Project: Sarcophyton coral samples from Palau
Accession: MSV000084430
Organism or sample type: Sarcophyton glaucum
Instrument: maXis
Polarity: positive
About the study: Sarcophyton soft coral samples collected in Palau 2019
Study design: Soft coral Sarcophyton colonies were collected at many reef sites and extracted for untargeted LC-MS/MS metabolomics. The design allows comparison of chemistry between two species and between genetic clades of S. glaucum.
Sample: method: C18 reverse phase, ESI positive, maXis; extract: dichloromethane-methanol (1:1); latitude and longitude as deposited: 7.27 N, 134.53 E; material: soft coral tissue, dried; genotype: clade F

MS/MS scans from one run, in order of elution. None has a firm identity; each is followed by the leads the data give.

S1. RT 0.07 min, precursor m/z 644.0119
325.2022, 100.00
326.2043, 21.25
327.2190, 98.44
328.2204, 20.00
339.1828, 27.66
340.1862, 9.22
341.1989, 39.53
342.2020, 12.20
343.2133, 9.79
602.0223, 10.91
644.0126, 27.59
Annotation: Reads as inorganic or metal-containing ion. A better scan would help confirm this. Estimated probability 0.77.

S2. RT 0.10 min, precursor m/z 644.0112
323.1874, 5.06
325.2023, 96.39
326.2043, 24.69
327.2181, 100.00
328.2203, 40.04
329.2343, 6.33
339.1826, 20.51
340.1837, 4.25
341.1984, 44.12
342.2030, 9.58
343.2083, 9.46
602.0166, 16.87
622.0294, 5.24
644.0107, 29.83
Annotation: Reads as inorganic or metal-containing ion. A better scan would help confirm this. Estimated probability 0.78.

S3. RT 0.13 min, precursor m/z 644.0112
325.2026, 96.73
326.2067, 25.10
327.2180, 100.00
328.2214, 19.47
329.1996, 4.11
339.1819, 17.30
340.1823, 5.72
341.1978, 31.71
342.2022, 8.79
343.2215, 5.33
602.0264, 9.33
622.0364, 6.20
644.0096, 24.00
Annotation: Reads as inorganic or metal-containing ion. A better scan would help confirm this. Estimated probability 0.78.

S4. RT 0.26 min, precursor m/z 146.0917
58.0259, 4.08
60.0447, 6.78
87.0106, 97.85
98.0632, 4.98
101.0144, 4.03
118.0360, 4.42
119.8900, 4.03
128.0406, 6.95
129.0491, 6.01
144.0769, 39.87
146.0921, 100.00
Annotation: Low-mass fragments fit 144.0769 C5H10N3O2+, 60.0447 C2H6NO+.

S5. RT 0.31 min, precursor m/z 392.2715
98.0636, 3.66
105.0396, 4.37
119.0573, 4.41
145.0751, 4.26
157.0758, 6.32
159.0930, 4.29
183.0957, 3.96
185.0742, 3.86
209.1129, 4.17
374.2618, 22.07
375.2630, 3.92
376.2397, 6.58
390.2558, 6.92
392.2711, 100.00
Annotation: Candidate ion formulas, none certain: C23H39NO2P+ (score 0.40, explains 32%). Low-mass fragments fit 157.0758 C10H9N2+.

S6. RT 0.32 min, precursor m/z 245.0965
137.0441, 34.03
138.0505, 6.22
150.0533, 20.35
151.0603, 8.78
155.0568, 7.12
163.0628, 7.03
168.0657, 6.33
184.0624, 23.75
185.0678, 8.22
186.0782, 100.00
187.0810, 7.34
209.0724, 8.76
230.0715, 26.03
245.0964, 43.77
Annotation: Low-mass fragments fit 168.0657 C8H10NO3+.

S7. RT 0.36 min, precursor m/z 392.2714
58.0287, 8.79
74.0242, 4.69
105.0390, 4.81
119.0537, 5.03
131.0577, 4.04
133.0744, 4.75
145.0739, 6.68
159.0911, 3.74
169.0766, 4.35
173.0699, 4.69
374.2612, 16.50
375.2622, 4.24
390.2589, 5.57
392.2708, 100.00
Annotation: Mass differences fit H2O to 374.2612. Low-mass fragments fit 169.0766 C11H9N2+, 74.0242 C2H4NO2+, 58.0287 C2H4NO+.

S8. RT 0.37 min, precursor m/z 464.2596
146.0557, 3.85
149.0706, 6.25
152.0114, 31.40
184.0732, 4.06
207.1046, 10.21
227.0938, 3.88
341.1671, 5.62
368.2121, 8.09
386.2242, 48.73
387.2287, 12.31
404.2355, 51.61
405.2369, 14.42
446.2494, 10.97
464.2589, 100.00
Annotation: Mass differences fit H2O to 446.2494.
